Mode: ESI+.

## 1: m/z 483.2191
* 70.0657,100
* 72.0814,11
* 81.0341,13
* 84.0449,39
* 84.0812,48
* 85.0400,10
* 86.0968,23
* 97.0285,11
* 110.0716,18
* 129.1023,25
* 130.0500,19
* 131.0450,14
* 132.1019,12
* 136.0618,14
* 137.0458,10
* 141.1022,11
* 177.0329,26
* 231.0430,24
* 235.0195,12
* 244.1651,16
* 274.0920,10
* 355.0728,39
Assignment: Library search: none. Formula: undetermined. Fragments with one fitting formula: 130.0500 C5H8NO3+, 86.0968 C5H12N+, 85.0400 C3H5N2O+, 84.0812 C5H10N+, 84.0449 C4H6NO+, 81.0341 C5H5O+, 72.0814 C4H10N+, 70.0657 C4H8N+. Possible markers: 86.0968 (leucine or isoleucine immonium), 84.0812 (lysine or pipecolate immonium), 84.0449 (glutamate or glutamine fragment). Observed at 0.5 min.

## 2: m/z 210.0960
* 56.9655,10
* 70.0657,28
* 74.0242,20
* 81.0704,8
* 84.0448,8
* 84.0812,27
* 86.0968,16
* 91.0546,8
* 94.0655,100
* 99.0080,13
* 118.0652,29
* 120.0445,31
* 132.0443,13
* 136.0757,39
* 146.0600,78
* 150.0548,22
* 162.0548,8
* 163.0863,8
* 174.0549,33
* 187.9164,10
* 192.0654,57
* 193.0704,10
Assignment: [M+H]+ of C10H12N2O3, probably Kynurenine, Nc1ccccc1C(=O)CC(N)C(=O)O. The selected precursor is its M+1 isotope peak. Confidence 0.82. Observed at 0.8 min.

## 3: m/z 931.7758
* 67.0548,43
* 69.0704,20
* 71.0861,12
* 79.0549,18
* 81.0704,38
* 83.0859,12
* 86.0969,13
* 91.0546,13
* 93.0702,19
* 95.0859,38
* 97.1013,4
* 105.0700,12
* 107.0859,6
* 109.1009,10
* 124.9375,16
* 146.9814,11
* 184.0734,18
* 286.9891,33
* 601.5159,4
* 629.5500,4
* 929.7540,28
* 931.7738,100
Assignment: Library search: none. Formula: undetermined. Fragments with one fitting formula: 95.0859 C7H11+, 93.0702 C7H9+, 91.0546 C7H7+, 86.0969 C5H12N+, 81.0704 C6H9+, 79.0549 C6H7+, 69.0704 C5H9+, 67.0548 C5H7+. Possible markers: 91.0546 (benzyl or tropylium). Observed at 5.3 min.

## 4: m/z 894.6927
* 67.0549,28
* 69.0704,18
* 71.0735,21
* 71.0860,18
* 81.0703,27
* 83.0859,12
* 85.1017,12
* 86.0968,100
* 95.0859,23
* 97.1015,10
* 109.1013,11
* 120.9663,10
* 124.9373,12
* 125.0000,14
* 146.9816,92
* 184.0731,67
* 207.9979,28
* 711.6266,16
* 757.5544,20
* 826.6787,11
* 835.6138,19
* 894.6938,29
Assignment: Assigned ions: 207.9979 C3H8NNaO6P+, 146.9816 C2H5NaO4P+, 86.0968 C5H12N+. Likely formula C50H98NO8P ([M+Na]+, ion C50H98NNaO8P+). Class: Glycerophospholipids. Confidence 0.77. Observed at 5.5 min.

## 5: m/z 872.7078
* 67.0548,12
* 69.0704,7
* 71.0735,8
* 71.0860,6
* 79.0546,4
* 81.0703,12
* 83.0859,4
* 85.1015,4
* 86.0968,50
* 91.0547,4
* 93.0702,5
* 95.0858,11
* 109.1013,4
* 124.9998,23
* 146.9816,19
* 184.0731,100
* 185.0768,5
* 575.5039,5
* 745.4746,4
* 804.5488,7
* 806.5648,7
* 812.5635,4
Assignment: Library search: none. Formula: undetermined. Fragments with one fitting formula: 95.0858 C7H11+, 86.0968 C5H12N+, 81.0703 C6H9+, 71.0860 C5H11+, 69.0704 C5H9+, 67.0548 C5H7+. Observed at 5.5 min.

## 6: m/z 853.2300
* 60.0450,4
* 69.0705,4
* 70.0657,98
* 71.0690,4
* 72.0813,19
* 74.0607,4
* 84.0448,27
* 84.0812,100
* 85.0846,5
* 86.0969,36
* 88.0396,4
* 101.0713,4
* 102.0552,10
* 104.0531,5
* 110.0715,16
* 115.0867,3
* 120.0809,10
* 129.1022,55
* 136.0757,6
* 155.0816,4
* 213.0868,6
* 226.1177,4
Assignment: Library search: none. Formula: undetermined. Fragments with one fitting formula: 120.0809 C8H10N+, 110.0715 C5H8N3+, 102.0552 C4H8NO2+, 86.0969 C5H12N+, 84.0812 C5H10N+, 84.0448 C4H6NO+, 72.0813 C4H10N+, 70.0657 C4H8N+. Possible markers: 110.0715 (histidine immonium), 86.0969 (leucine or isoleucine immonium), 84.0812 (lysine or pipecolate immonium). Observed at 6.2 min.

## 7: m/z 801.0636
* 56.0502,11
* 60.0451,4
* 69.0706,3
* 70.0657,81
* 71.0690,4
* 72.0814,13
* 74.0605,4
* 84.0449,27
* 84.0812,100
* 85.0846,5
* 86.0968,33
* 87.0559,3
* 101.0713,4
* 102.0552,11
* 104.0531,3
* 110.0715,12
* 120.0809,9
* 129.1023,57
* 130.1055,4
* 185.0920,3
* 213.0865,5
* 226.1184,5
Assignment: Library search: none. Formula: undetermined. Fragments with one fitting formula: 110.0715 C5H8N3+, 102.0552 C4H8NO2+, 86.0968 C5H12N+, 84.0812 C5H10N+, 84.0449 C4H6NO+, 72.0814 C4H10N+, 70.0657 C4H8N+, 56.0502 C3H6N+. Possible markers: 86.0968 (leucine or isoleucine immonium), 84.0812 (lysine or pipecolate immonium), 84.0449 (glutamate or glutamine fragment). Observed at 6.2 min.

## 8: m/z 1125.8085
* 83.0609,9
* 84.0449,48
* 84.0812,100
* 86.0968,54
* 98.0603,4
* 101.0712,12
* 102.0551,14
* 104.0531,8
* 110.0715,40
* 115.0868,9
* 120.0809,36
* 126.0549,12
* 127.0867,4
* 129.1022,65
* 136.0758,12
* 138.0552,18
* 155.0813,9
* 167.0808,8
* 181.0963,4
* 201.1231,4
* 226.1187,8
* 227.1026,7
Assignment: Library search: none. Formula: undetermined. Fragments with one fitting formula: 120.0809 C8H10N+, 110.0715 C5H8N3+, 102.0551 C4H8NO2+, 101.0712 C4H9N2O+, 86.0968 C5H12N+, 84.0812 C5H10N+, 84.0449 C4H6NO+, 83.0609 C4H7N2+. Possible markers: 120.0809 (phenylalanine immonium), 110.0715 (histidine immonium), 86.0968 (leucine or isoleucine immonium). Observed at 6.2 min.

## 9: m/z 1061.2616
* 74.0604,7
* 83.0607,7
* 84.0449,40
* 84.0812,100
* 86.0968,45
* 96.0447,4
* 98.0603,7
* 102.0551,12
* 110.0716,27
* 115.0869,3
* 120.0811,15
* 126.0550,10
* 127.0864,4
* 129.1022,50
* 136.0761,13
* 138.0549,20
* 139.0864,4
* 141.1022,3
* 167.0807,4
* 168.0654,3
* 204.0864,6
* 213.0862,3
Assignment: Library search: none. Formula: undetermined. Fragments with one fitting formula: 136.0761 C8H10NO+, 120.0811 C8H10N+, 110.0716 C5H8N3+, 102.0551 C4H8NO2+, 98.0603 C5H8NO+, 86.0968 C5H12N+, 84.0812 C5H10N+, 84.0449 C4H6NO+. Possible markers: 120.0811 (phenylalanine immonium), 110.0716 (histidine immonium), 86.0968 (leucine or isoleucine immonium). Observed at 6.2 min.

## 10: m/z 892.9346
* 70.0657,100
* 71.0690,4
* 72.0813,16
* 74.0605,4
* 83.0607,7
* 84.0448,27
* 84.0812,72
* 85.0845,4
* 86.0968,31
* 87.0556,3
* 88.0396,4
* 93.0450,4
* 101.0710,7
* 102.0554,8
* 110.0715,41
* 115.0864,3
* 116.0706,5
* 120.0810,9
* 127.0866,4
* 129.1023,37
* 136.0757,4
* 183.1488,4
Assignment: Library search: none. Formula: undetermined. Fragments with one fitting formula: 120.0810 C8H10N+, 110.0715 C5H8N3+, 102.0554 C4H8NO2+, 86.0968 C5H12N+, 84.0812 C5H10N+, 84.0448 C4H6NO+, 72.0813 C4H10N+, 70.0657 C4H8N+. Possible markers: 110.0715 (histidine immonium), 86.0968 (leucine or isoleucine immonium), 84.0812 (lysine or pipecolate immonium). Observed at 6.2 min.

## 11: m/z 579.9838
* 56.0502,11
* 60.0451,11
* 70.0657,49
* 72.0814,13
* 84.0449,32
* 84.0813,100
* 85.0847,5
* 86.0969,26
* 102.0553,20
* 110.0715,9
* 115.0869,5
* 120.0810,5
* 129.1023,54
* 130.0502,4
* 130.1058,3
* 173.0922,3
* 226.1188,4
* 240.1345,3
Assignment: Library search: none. Formula: undetermined. Fragments with one fitting formula: 102.0553 C4H8NO2+, 86.0969 C5H12N+, 84.0813 C5H10N+, 84.0449 C4H6NO+, 72.0814 C4H10N+, 70.0657 C4H8N+, 60.0451 C2H6NO+, 56.0502 C3H6N+. Possible markers: 86.0969 (leucine or isoleucine immonium), 84.0813 (lysine or pipecolate immonium), 84.0449 (glutamate or glutamine fragment). Observed at 6.3 min.

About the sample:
MS platform: Q Exactive Plus
Run type: pooled QC
Method: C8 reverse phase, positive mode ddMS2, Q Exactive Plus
Project: acute stage Chagas disease carnitine treatment, large intestine (positive mode)
